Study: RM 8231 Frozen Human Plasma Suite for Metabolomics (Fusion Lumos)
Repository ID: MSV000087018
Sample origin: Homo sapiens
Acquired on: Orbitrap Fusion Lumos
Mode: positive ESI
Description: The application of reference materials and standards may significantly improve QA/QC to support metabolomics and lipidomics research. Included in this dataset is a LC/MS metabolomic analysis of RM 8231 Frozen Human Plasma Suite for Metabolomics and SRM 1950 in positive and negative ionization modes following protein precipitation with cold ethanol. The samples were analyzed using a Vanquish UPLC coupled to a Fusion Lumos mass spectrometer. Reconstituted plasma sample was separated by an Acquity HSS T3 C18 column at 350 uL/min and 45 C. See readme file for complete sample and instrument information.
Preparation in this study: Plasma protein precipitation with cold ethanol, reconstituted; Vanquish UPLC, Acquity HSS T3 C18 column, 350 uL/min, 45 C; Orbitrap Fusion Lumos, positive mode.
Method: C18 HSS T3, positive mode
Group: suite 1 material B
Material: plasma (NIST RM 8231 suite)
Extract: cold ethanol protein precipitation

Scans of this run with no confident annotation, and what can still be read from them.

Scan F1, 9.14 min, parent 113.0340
{"data": {"56.9643": 10, "62.9285": 11, "67.0536": 8, "68.0125": [5, "C3H2NO+ loss of CH3NO"], "69.0442": [5, "C3H5N2+ loss of CO2"], "70.0282": [100, "C3H4NO+ loss of HNCO"], "71.0485": 4, "95.0232": [8, "C4H3N2O+ loss of H2O"], "96.0072": [60, "C4H2NO2+ loss of NH3"], "113.0337": [82, "precursor"]}}
Assignment: Tentatively Uracil, O=c1cc[nH]c(=O)[nH]1 (C4H4N2O2, [M+H]+). Confidence 0.61.
Possible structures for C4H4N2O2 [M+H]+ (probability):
- Uracil, O=c1cc[nH]c(=O)[nH]1, p=0.61
- none of these, p=0.39

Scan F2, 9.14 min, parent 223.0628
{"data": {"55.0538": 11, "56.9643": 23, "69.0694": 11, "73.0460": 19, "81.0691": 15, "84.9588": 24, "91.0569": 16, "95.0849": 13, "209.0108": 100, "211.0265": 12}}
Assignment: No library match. No confident formula. By mass alone: 95.0849 C7H11+, 81.0691 C6H9+, 69.0694 C5H9+, 55.0538 C4H7+.

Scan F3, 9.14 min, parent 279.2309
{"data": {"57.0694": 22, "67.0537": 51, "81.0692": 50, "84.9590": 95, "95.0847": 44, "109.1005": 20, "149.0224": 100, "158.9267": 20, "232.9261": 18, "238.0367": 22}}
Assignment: Ion formula probably C18H31O2+. Much of the strong signal is not assigned to this ion.

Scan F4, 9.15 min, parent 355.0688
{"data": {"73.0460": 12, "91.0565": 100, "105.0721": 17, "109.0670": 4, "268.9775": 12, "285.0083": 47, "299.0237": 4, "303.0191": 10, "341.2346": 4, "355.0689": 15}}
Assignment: Likely siloxane background ion. Confidence 0.95.

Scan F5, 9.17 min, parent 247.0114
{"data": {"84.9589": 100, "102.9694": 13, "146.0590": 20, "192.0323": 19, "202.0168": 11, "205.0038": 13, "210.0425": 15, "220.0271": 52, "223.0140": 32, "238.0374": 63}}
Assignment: Reads as calcium adduct ion (CaC8H10NO4Na+). Confidence 0.55.

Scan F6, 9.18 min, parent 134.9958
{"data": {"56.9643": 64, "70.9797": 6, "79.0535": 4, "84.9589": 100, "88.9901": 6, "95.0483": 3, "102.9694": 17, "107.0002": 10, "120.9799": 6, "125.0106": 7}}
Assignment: Reads as calcium adduct ion (CaC2H7O4+). Confidence 0.78.

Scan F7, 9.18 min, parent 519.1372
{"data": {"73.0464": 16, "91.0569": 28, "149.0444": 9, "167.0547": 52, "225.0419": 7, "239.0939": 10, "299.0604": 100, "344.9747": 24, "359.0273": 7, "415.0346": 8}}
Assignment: Likely siloxane background ion. Confidence 0.95.

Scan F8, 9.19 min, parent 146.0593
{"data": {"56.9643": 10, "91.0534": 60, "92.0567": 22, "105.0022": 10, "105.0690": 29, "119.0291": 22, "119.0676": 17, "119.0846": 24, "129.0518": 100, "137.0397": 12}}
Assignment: Composition C9H8NO+; not identified further. This scan alone may not settle the call. Much of the strong signal is not assigned to this ion.
